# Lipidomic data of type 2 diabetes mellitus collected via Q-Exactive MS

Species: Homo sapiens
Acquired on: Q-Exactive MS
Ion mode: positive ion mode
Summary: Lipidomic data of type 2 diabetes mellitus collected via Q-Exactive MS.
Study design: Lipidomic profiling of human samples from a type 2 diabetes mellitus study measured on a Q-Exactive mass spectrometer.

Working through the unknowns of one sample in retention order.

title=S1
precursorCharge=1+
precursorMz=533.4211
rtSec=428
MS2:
55.0550=91 = C4H7+
67.0550=216 = C5H7+
69.0706=211 = C5H9+
71.0500=540 = C4H7O+
81.0705=278 = C6H9+
93.0702=100 = C7H9+
95.0863=199 = C7H11+
99.0445=999 = C5H7O2+
100.1126=160
105.0703=88 = C8H9+
109.1014=92 = C8H13+
131.0702=714 = C6H11O3+
465.3719=251
515.4097=550
-> Tentative composition C33H57O5+.

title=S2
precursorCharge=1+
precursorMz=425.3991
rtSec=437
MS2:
55.0552=155 = C4H7+
57.0707=314 = C4H9+
69.0706=999 = C5H9+
71.0862=390 = C5H11+
81.0706=501 = C6H9+
83.0861=710 = C6H11+
85.1017=159 = C6H13+
95.0861=414 = C7H11+
97.1018=880 = C7H13+
105.0706=131 = C8H9+
109.1016=315 = C8H13+
111.1171=416 = C8H15+
123.1171=145 = C9H15+
125.1325=157 = C9H17+
-> Likely formula C27H52O3 ([M+H]+, ion C27H53O3+).

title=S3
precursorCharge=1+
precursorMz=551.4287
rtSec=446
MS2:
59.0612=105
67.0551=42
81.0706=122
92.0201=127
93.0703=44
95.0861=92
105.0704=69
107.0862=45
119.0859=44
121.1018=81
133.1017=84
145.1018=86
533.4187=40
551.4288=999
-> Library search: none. No confident formula. Low-mass fragments fit 145.1018 C11H13+, 133.1017 C10H13+, 121.1018 C9H13+, 119.0859 C9H11+, 107.0862 C8H11+, 105.0704 C8H9+, 95.0861 C7H11+, 93.0703 C7H9+, 81.0706 C6H9+.
